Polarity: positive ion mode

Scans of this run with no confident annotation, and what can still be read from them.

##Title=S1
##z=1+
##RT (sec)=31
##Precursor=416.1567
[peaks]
- 137.0459/100 (C5H5N4O+)
- 86.0966/19 (C5H12N+)
- 70.0655/16 (C4H8N+)
- 84.0810/14 (C5H10N+)
- 72.0811/14 (C4H10N+)
- 129.1022/11 (C6H13N2O+)
- 130.0863/10 (C6H12NO2+)
- 147.1128/9 (C6H15N2O2+)
- 120.0810/8 (C8H10N+)
- 126.0552/7 (C6H8NO2+)
- 81.0338/7 (C5H5O+)
- 84.0445/7 (C4H6NO+)
- 114.0663/6 (C4H8N3O+)
- 110.0716/5 (C5H8N3+)
ID: Best ion formula, uncertain: C19H22N5O6+. Estimated probability 0.55.
Candidates for C19H21N5O6 [M+H]+, with the chance of each: NC(Cc1ccccc1)C(=O)OCC1OC(n2cnc3c(=O)[nH]cnc32)C(O)C1O 0.35; none of these 0.65

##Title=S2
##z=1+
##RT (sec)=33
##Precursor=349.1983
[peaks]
- 295.1649/100 (C15H23N2O4+ (loss of 3 H2O))
- 86.0966/59 (C5H12N+)
- 70.0655/49 (C4H8N+)
- 150.0916/45 (C9H12NO+)
- 72.0811/37 (C4H10N+)
- 173.1287/35 (C8H17N2O2+)
- 186.1120/32 (C9H16NO3+)
- 84.0810/29 (C5H10N+)
- 130.0867/20 (C6H12NO2+)
- 105.0706/20 (C8H9+)
- 201.1236/18 (C9H17N2O3+)
- 168.1022/15 (C9H14NO2+)
- 104.0530/14
- 84.0446/13 (C4H6NO+)
ID: C15H29N2O7+; most likely C15H28N2O7 as [M+H]+. No structure assigned. Likely class: Carboxylic acids and derivatives. Estimated probability 0.90.

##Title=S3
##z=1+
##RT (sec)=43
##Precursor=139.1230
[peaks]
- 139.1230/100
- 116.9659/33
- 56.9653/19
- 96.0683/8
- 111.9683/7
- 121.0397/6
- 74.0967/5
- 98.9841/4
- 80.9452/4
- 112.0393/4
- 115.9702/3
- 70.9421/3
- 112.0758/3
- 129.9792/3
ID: Best ion formula, uncertain: C8H15N2+. Another ion of the same compound would help confirm this.

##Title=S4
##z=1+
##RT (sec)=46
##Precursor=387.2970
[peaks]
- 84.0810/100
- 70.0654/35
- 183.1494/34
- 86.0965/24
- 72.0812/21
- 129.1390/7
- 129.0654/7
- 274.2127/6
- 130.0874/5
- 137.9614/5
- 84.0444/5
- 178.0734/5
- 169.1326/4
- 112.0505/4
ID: Ranked ion formulas (unconfirmed): C19H39N4O4+ 0.59. If right, neutral C19H38N4O4, [M+H]+. If C19H39N4O4+: peaks explained: 274.2127 C13H28N3O3+, 183.1494 C10H19N2O+, 129.1390 C7H17N2+, 129.0654 C5H9N2O2+, 112.0505 C4H6N3O+, 86.0965 C5H12N+, 84.0810 C5H10N+, 84.0444 C4H6NO+, 72.0812 C4H10N+, 70.0654 C4H8N+. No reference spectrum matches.

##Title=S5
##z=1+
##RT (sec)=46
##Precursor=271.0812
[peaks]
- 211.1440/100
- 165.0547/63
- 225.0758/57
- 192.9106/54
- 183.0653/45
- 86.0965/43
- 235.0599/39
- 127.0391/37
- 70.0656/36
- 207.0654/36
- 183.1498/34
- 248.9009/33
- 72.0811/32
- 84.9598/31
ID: Losses from the precursor: 2 H2O to 235.0599, CH2O2 to 225.0758, CH2O2 + H2O to 207.0654. Small ions: 127.0391 C6H7O3+, 70.0656 C4H8N+. No formula scored well. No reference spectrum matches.

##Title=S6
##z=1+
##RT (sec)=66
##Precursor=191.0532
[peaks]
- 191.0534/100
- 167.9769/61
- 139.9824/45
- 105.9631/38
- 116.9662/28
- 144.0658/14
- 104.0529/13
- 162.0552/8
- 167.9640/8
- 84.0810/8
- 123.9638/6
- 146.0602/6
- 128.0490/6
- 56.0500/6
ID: Best ion formula, uncertain: C10H8NO3+. What was isolated is the M+1 isotope of that ion.

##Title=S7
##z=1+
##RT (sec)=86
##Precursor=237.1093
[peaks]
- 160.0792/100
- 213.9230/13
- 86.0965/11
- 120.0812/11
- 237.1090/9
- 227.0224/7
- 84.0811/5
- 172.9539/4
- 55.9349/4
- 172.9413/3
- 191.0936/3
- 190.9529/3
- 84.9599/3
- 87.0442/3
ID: Small ions: 86.0965 C5H12N+. Ranked ion formulas (unconfirmed): C9H21N2OS2+ 0.09. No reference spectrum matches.

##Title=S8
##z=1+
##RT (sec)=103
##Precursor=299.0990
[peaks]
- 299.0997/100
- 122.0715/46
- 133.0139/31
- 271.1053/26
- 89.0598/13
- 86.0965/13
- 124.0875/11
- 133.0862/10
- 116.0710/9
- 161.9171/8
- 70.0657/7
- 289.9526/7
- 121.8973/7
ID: Losses from the precursor: CO to 271.1053. Small ions: 133.0862 C6H13O3+, 122.0715 C6H8N3+, 116.0710 C5H10NO2+, 89.0598 C4H9O2+, 86.0965 C5H12N+, 70.0657 C4H8N+. No formula scored well. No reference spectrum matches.

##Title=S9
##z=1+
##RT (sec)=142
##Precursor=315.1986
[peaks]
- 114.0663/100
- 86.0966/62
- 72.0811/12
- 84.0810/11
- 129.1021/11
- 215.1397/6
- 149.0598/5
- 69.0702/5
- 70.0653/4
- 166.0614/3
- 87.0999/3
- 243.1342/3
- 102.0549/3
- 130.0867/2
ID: Small ions: 129.1021 C6H13N2O+, 114.0663 C4H8N3O+, 86.0966 C5H12N+, 84.0810 C5H10N+, 72.0811 C4H10N+, 69.0702 C5H9+. No formula scored well. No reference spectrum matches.

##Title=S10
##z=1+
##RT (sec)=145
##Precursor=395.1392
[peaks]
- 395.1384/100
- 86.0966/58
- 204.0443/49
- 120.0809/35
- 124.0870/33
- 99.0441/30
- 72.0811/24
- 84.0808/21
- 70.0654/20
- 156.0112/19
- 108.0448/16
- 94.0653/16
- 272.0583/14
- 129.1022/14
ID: Small ions: 129.1022 C6H13N2O+, 124.0870 C6H10N3+, 120.0809 C8H10N+, 108.0448 C6H6NO+, 99.0441 C5H7O2+, 94.0653 C6H8N+, 86.0966 C5H12N+, 84.0808 C5H10N+, 72.0811 C4H10N+, 70.0654 C4H8N+. Ranked ion formulas (unconfirmed): C17H23N4O5S+ 0.12. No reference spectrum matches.

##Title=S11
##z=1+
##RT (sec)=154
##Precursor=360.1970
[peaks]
- 70.0655/100 (C4H8N+)
- 86.0966/87 (C5H12N+)
- 229.1550/51 (C11H21N2O3+)
- 72.0812/45 (C4H10N+)
- 84.0810/29 (C5H10N+)
- 104.0530/27 (C4H10NS+)
- 120.0810/27 (C8H10N+)
- 153.1020/25 (C8H13N2O+)
- 56.0501/20 (C3H6N+)
- 201.1056/20 (C9H17N2OS+)
- 360.1947/19 (C16H30N3O4S+ precursor)
- 84.0445/9 (C4H6NO+)
- 110.0713/8 (C5H8N3+)
- 132.1022/7 (C6H14NO2+)
ID: Best ion formula, uncertain: C16H30N3O4S+. A better scan would help confirm this. Estimated probability 0.72.
Candidates for C16H29N3O4S [M+H]+, with the chance of each: Met-Pro-Ile, CCC(C)C(NC(=O)C1CCCN1C(=O)C(N)CCSC)C(=O)O 0.15; none of these 0.85

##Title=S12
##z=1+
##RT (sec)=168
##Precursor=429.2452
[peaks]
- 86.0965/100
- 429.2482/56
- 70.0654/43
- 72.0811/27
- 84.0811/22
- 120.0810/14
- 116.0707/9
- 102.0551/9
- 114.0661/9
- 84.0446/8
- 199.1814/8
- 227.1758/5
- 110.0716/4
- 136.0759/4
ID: Small ions: 120.0810 C8H10N+, 116.0707 C5H10NO2+, 114.0661 C4H8N3O+, 102.0551 C4H8NO2+, 86.0965 C5H12N+, 84.0811 C5H10N+, 84.0446 C4H6NO+, 72.0811 C4H10N+, 70.0654 C4H8N+. Ranked ion formulas (unconfirmed): C18H33N6O6+ 0.21. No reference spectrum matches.

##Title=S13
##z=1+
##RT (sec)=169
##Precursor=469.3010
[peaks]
- 469.3028/100 (C23H41N4O6+ precursor)
- 86.0965/43 (C5H12N+)
- 84.0810/25 (C5H10N+)
- 70.0655/20 (C4H8N+)
- 72.0810/18 (C4H10N+)
- 120.0807/15 (C8H10N+)
- 136.0758/13 (C8H10NO+)
- 336.2274/10 (C18H30N3O3+)
- 129.1020/10 (C6H13N2O+)
- 84.0445/8 (C4H6NO+)
- 112.1119/8 (C7H14N+)
- 130.0863/5 (C6H12NO2+)
- 173.1286/5 (C8H17N2O2+)
- 110.0965/5 (C7H12N+)
ID: Best ion formula, uncertain: C23H41N4O6+. Another ion of the same compound would help confirm this. Estimated probability 0.61.

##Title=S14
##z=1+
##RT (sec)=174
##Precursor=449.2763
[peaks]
- 180.1021/100 (C10H14NO2+)
- 303.1699/57 (C17H23N2O3+)
- 86.0965/30 (C5H12N+)
- 72.0812/19 (C4H10N+)
- 70.0654/17 (C4H8N+)
- 120.0807/17 (C8H10N+)
- 124.0758/15 (C7H10NO+)
- 84.0809/15 (C5H10N+)
- 109.1012/10 (C8H13+)
- 431.3153/9
- 287.2001/7 (C19H27O2+)
- 81.0703/6 (C6H9+)
- 181.1051/6
- 449.2711/4 (C23H37N4O5+ precursor)
ID: Best ion formula, uncertain: C23H37N4O5+. This spectrum alone may not be enough to confirm it. Estimated probability 0.60.

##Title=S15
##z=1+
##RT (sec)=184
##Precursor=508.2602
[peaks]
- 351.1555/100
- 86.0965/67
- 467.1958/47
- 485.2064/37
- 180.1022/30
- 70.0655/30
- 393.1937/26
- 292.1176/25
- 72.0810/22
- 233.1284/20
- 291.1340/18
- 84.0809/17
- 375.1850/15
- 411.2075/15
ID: Small ions: 86.0965 C5H12N+, 84.0809 C5H10N+, 72.0810 C4H10N+, 70.0655 C4H8N+. No formula scored well. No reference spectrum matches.

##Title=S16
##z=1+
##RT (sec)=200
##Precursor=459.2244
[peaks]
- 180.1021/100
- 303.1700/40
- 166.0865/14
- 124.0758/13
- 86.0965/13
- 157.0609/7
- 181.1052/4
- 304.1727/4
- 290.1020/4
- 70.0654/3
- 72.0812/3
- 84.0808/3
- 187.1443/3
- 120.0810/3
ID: Small ions: 157.0609 C6H9N2O3+, 124.0758 C7H10NO+, 86.0965 C5H12N+. Ranked ion formulas (unconfirmed): C23H31N4O6+ 0.28. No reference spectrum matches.

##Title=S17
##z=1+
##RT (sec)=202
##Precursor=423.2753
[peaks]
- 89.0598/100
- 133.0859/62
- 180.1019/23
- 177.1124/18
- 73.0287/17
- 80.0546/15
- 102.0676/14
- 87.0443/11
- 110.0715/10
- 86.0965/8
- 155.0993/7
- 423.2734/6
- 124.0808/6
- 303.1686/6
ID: Small ions: 133.0859 C6H13O3+, 110.0715 C5H8N3+, 89.0598 C4H9O2+, 87.0443 C4H7O2+, 86.0965 C5H12N+, 73.0287 C3H5O2+. No formula scored well. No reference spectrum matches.

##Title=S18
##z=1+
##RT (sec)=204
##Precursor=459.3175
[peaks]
- 86.0966/100 (C5H12N+)
- 180.1020/68 (C10H14NO2+)
- 187.1443/57 (C9H19N2O2+)
- 215.1390/35 (C10H19N2O3+)
- 166.0863/35 (C9H12NO2+)
- 303.1699/22
- 245.1864/20 (C12H25N2O3+)
- 70.0653/18 (C4H8N+)
- 150.0585/17
- 72.0812/15 (C4H10N+)
- 84.0810/13 (C5H10N+)
- 120.0808/12 (C8H10N+)
- 104.0529/11
- 124.0757/9 (C7H10NO+)
ID: Best ion formula, uncertain: C22H43N4O6+. Estimated probability 0.57.

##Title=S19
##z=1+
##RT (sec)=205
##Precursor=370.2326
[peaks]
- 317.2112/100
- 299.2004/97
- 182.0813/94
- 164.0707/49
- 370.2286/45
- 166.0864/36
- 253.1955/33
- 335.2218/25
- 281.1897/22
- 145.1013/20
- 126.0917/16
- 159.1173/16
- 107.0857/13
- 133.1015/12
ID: Small ions: 159.1173 C12H15+, 145.1013 C11H13+, 133.1015 C10H13+, 126.0917 C7H12NO+, 107.0857 C8H11+. No formula scored well. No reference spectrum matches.

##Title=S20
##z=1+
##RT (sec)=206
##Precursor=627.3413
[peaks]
- 86.0966/100 (C5H12N+)
- 120.0808/76 (C8H10N+)
- 70.0655/69 (C4H8N+)
- 502.2521/46
- 180.1019/42 (C10H14NO2+)
- 72.0812/39 (C4H10N+)
- 627.3382/31 (C33H47N4O8+ precursor)
- 177.1034/26
- 84.0808/20 (C5H10N+)
- 136.0761/14 (C8H10NO+)
- 110.0714/13 (C5H8N3+)
- 262.1196/10 (C13H16N3O3+)
- 55.0547/10 (C4H7+)
- 205.0982/9 (C11H13N2O2+)
ID: Best ion formula, uncertain: C33H47N4O8+. This spectrum alone may not be enough to confirm it. Estimated probability 0.50.

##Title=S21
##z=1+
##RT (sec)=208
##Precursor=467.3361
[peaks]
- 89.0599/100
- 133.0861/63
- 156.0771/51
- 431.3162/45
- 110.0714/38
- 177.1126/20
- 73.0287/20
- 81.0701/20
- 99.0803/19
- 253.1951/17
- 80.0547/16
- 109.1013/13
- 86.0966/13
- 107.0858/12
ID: Losses from the precursor: 2 H2O to 431.3162. Small ions: 156.0771 C6H10N3O2+, 133.0861 C6H13O3+, 110.0714 C5H8N3+, 109.1013 C8H13+, 107.0858 C8H11+, 99.0803 C6H11O+, 89.0599 C4H9O2+, 86.0966 C5H12N+, 81.0701 C6H9+, 73.0287 C3H5O2+. No formula scored well. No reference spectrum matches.

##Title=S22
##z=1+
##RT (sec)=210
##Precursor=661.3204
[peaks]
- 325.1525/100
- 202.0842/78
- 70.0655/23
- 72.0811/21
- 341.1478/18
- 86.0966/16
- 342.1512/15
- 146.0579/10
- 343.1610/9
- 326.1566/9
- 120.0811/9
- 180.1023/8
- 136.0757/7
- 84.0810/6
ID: Small ions: 136.0757 C8H10NO+, 120.0811 C8H10N+, 86.0966 C5H12N+, 84.0810 C5H10N+, 72.0811 C4H10N+, 70.0655 C4H8N+. Ranked ion formulas (unconfirmed): C29H50N4O11P+ 0.08. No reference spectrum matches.

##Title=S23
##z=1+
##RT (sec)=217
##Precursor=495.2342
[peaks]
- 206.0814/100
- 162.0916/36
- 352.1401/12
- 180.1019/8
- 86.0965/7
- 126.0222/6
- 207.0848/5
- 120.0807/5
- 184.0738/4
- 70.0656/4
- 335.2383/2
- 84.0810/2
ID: Ranked ion formulas (unconfirmed): C25H39N2O4S2+ 0.56. If C25H39N2O4S2+: fragment formulas: 352.1401 C18H26NO2S2+, 206.0814 C11H12NO3+, 180.1019 C10H14NO2+, 162.0916 C10H12NO+, 126.0222 C2H8NO3S+, 120.0807 C8H10N+, 86.0965 C5H12N+. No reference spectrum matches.

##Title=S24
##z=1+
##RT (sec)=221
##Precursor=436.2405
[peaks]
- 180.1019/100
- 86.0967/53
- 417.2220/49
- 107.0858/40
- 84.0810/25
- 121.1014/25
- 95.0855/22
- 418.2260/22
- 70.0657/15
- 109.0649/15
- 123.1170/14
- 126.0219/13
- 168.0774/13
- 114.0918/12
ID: Small ions: 123.1170 C9H15+, 121.1014 C9H13+, 114.0918 C6H12NO+, 109.0649 C7H9O+, 107.0858 C8H11+, 95.0855 C7H11+, 86.0967 C5H12N+, 84.0810 C5H10N+, 70.0657 C4H8N+. No formula scored well. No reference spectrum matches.

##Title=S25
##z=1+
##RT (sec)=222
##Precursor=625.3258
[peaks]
- 377.1714/100 (C19H25N2O6+)
- 500.2391/83 (C26H34N3O7+)
- 180.1020/68 (C10H14NO2+)
- 86.0966/60 (C5H12N+)
- 467.2374/56 (C23H35N2O8+)
- 470.2260/40
- 70.0655/34 (C4H8N+)
- 468.2456/29 (C23H36N2O8+•)
- 301.1535/29 (C14H23NO6+•)
- 343.1665/25 (C19H23N2O4+)
- 466.2324/23 (C26H32N3O5+)
- 359.1601/23 (C19H23N2O5+)
- 72.0812/21 (C4H10N+)
- 344.1709/21 (C16H26NO7+)
ID: C33H45N4O8+; most likely C33H44N4O8 as [M+H]+. No structure assigned. Likely class: Tetrapyrroles and derivatives. Estimated probability 0.77.

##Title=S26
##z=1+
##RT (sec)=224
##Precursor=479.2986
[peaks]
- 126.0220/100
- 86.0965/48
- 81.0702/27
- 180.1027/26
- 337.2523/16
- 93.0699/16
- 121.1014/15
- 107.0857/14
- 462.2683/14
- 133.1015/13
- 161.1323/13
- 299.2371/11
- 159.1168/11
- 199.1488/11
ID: Small ions: 161.1323 C12H17+, 159.1168 C12H15+, 133.1015 C10H13+, 121.1014 C9H13+, 107.0857 C8H11+, 93.0699 C7H9+, 86.0965 C5H12N+, 81.0702 C6H9+. No formula scored well. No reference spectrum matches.

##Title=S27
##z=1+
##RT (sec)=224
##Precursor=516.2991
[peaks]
- 126.0221/100 (C2H8NO3S+)
- 130.0502/89 (C5H8NO3+)
- 180.1023/39 (C10H14NO2+)
- 462.2662/29 (C26H40NO4S+ (loss of 3 H2O))
- 337.2530/29 (C24H33O+)
- 86.0967/27 (C5H12N+)
- 84.0445/25 (C4H6NO+)
- 70.0655/14 (C4H8N+)
- 347.1617/14
- 355.2620/13 (C24H35O2+)
- 84.0809/13 (C5H10N+)
- 208.0648/12 (C7H14NO4S+)
- 303.1693/11
- 161.1329/10 (C12H17+)
ID: Likely taurohyocholic acid, CC(CCC(=O)NCCS(=O)(=O)O)C1CCC2C3C(O)C(O)C4CC(O)CCC4(C)C3CCC12C or a close isomer (C26H45NO7S, [M+H]+). Likely class: Steroids and steroid derivatives. Estimated probability 0.76.
Candidates for C26H45NO7S [M+H]+, with the chance of each: taurohyocholic acid, CC(CCC(=O)NCCS(=O)(=O)O)C1CCC2C3C(O)C(O)C4CC(O)CCC4(C)C3CCC12C 0.31; CC(CCC(=O)NCCS(=O)(=O)O)C1CCC2C3(O)CCC4CC(O)CCC4(C)C3CC(O)C12C 0.11; CC(CCC(=O)NCCS(=O)(=O)O)C1CCC2C3CC(O)C4CC(O)CCC4(C)C3CC(O)C12C 0.05; CC(CCC(=O)NCCS(=O)(=O)O)C1CCC2C3C(O)CC4(O)CC(O)CCC4(C)C3CCC12C 0.04; none of these 0.49

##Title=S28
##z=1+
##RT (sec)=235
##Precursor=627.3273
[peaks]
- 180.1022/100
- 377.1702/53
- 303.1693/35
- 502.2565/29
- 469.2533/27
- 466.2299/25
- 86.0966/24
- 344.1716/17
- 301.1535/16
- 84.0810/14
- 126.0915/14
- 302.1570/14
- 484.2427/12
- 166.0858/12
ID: Small ions: 126.0915 C7H12NO+, 86.0966 C5H12N+, 84.0810 C5H10N+. Ranked ion formulas (unconfirmed): C34H47N2O9+ 0.25. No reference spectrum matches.

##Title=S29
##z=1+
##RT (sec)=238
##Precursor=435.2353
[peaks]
- 435.2343/100 (C22H36NaO7+ precursor)
- 81.0701/46 (C6H9+)
- 99.0808/35 (C6H11O+)
- 109.1009/32 (C8H13+)
- 417.3375/31
- 107.0856/23 (C8H11+)
- 271.2054/19 (C19H27O+)
- 124.0397/18
- 121.1015/18 (C9H13+)
- 180.1024/18
- 133.1011/18 (C10H13+)
- 127.1118/15 (C8H15O+)
- 173.1323/10 (C13H17+)
- 95.0854/10 (C7H11+)
ID: Best ion formula, uncertain: C22H36NaO7+. Another ion of the same compound would help confirm this. Estimated probability 0.72.
